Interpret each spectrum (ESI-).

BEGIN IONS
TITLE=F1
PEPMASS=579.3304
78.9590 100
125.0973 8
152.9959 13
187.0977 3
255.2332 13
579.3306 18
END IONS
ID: Likely the lipid PA 25:1;O2 (C28H53O10P, [M-H]-). Confidence 0.87.
Fragment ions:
- 78.9590: O3P-
- 125.0973: C8H13O-
- 152.9959: C3H6O5P-
- 255.2332: C16H31O2-
- 579.3306: C28H52O10P- precursor

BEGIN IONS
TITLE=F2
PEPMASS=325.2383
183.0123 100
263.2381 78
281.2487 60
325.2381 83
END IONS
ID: Likely formula C19H34O4 ([M-H]-, ion C19H33O4-). Confidence 0.73.
Fragment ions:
- 263.2381: C18H31O- (loss of CH2O3)
- 281.2487: C18H33O2- (loss of CO2)
- 325.2381: C19H33O4- precursor

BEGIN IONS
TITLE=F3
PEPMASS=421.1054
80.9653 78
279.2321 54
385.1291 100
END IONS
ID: Tentative composition C21H22ClO7-.

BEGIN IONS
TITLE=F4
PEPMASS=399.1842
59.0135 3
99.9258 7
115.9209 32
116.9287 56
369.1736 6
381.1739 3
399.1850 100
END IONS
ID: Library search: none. No formula scored well. Mass differences fit CH2O to 369.1736. By mass alone: 59.0135 C2H3O2-.

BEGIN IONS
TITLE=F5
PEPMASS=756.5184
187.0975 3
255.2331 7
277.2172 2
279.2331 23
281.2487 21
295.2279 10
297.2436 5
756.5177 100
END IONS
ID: Likely formula C41H76NO9P ([M-H]-, ion C41H75NO9P-). Confidence 0.95.
Fragment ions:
- 187.0975: C9H15O4-
- 255.2331: C16H31O2-
- 277.2172: C18H29O2-
- 279.2331: C18H31O2-
- 281.2487: C18H33O2-
- 295.2279: C18H31O3-
- 297.2436: C18H33O3-
- 756.5177: C41H75NO9P- precursor

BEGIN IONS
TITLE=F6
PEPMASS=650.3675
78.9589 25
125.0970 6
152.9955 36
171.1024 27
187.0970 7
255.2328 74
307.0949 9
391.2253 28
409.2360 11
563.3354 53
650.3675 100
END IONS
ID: Likely the lipid PS 25:1;O (C31H58NO11P, [M-H]-). Confidence 0.83.
Fragment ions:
- 78.9589: O3P-
- 125.0970: C8H13O-
- 152.9955: C3H6O5P-
- 171.1024: C9H15O3-
- 187.0970: C9H15O4-
- 255.2328: C16H31O2-
- 307.0949: C12H20O7P-
- 391.2253: C19H36O6P-
- 409.2360: C19H38O7P-
- 563.3354: C28H52O9P- (loss of C3H5NO2)
- 650.3675: C31H57NO11P- precursor

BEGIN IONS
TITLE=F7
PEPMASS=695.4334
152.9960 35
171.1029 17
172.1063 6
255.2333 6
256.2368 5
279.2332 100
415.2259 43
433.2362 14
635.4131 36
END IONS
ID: A weak lead: PC 25:1;O, C33H64NO9P, [M+HCOO]-. The selected precursor is its M+1 isotope peak. Confidence 0.54.

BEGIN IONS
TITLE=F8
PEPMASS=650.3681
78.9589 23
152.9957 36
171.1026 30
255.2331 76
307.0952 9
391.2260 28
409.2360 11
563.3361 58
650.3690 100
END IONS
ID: Likely the lipid PS 25:1;O (C31H58NO11P, [M-H]-). Confidence 0.83.
Fragment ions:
- 78.9589: O3P-
- 152.9957: C3H6O5P-
- 171.1026: C9H15O3-
- 255.2331: C16H31O2-
- 307.0952: C12H20O7P-
- 391.2260: C19H36O6P-
- 409.2360: C19H38O7P-
- 563.3361: C28H52O9P- (loss of C3H5NO2)
- 650.3690: C31H57NO11P- precursor

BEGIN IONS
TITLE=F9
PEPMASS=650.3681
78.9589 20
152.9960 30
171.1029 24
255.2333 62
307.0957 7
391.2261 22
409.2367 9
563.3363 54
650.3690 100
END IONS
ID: Likely the lipid PS 25:1;O (C31H58NO11P, [M-H]-). Confidence 0.83.
Fragment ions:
- 78.9589: O3P-
- 152.9960: C3H6O5P-
- 171.1029: C9H15O3-
- 255.2333: C16H31O2-
- 307.0957: C12H20O7P-
- 391.2261: C19H36O6P-
- 409.2367: C19H38O7P-
- 563.3363: C28H52O9P- (loss of C3H5NO2)
- 650.3690: C31H57NO11P- precursor

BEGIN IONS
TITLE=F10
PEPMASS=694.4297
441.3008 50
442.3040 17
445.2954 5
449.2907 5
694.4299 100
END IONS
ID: The ion is C34H65NO11P-. Likely class: Glycerophospholipids. This scan alone may not settle the call. Confidence 0.98.
Fragment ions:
- 441.3008: C24H44NO4P-•
- 694.4299: C34H65NO11P- precursor

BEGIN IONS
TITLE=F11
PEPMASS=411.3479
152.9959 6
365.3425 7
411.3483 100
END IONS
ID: Tentative composition C25H47O4-. This scan alone may not settle the call. Confidence 0.69.
Fragment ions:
- 365.3425: C24H45O2- (loss of CH2O2)
- 411.3483: C25H47O4- precursor

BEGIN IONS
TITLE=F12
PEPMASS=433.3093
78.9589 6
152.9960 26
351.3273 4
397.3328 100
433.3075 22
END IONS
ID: Tentative composition C24H46ClO4-. Confidence 0.67.
Fragment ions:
- 78.9589: CClO2-
- 152.9960: C4H6ClO4-
- 397.3328: C24H45O4- (loss of HCl)
- 433.3075: C24H46ClO4- precursor

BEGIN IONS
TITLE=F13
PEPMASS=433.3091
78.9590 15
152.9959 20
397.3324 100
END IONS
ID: Tentative composition C24H46ClO4-. Confidence 0.67.
Fragment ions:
- 78.9590: CClO2-
- 152.9959: C4H6ClO4-
- 397.3324: C24H45O4- (loss of HCl)

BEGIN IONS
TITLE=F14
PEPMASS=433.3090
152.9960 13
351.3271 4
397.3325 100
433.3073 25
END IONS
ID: Tentative composition C24H46ClO4-. Confidence 0.67.
Fragment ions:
- 152.9960: C4H6ClO4-
- 397.3325: C24H45O4- (loss of HCl)
- 433.3073: C24H46ClO4- precursor

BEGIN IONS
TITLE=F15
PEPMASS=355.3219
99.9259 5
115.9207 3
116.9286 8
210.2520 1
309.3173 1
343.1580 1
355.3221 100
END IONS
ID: Tentative composition C22H43O3-.

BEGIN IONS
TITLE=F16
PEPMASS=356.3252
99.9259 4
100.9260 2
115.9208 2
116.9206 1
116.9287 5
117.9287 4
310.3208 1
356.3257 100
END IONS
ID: Tentative composition C22H43O3-. The selected precursor is its M+1 isotope peak.
